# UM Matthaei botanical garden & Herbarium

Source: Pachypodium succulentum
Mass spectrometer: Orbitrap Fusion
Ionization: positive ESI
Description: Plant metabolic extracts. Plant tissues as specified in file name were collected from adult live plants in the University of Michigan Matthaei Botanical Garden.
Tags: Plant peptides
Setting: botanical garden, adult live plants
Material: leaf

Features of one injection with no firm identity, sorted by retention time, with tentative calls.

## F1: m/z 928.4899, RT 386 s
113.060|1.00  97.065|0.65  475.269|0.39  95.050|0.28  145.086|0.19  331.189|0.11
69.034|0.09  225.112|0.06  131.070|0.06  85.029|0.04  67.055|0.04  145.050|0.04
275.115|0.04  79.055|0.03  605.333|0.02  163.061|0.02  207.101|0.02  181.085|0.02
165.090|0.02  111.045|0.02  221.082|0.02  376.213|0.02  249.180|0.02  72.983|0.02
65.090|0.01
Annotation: Tentatively COC1CC(OC2CC3=CCC4C(=O)C(c5ccoc5C)CCC4C3(C)CC2O)OC(C)C1OC1CC(O)C(OC2CC(OC)C(OC3OC(CO)C(O)C(O)C3O)C(C)O2)C(C)O1 or a related isomer (C46H70O18, [M+NH4]+). Likely class: Organooxygen compounds. Estimated probability 0.51.
Annotated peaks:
- 67.055 C5H7+
- 69.034 C4H5O+
- 85.029 C4H5O2+
- 95.050 C6H7O+
- 97.065 C6H9O+
- 113.060 C6H9O2+
- 131.070 C6H11O3+
- 145.086 C7H13O3+
- 225.112 C12H17O4+
- 331.189 C20H27O4+
- 475.269 C27H39O7+
Structure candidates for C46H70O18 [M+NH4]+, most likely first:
- COC1CC(OC2CC3=CCC4C(=O)C(c5ccoc5C)CCC4C3(C)CC2O)OC(C)C1OC1CC(O)C(OC2CC(OC)C(OC3OC(CO)C(O)C(O)C3O)C(C)O2)C(C)O1, p=0.18
- other, p=0.82

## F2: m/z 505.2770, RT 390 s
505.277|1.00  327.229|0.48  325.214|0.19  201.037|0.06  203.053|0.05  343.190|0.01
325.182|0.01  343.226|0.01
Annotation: Precursor loses C6H12O6 to 325.214. Formula candidates: C26H42NaO8+ (96% of fragment height).

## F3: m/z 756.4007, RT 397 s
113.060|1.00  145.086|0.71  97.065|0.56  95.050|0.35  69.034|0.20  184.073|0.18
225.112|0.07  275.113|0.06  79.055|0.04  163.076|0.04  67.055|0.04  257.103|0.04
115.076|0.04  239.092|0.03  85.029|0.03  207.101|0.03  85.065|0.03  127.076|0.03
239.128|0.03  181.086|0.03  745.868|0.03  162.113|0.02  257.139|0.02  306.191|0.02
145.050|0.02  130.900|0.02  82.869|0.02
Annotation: Likely formula C34H58O17 ([M+NH4]+, ion C34H62NO17+). Likely class: Organooxygen compounds. Estimated probability 0.84.
Annotated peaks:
- 69.034 C4H5O+
- 79.055 C6H7+
- 95.050 C6H7O+
- 97.065 C6H9O+
- 113.060 C6H9O2+
- 145.086 C7H13O3+
- 163.076 C10H11O2+
- 184.073 C9H12O4+•
- 225.112 C12H17O4+
- 275.113 C12H19O7+
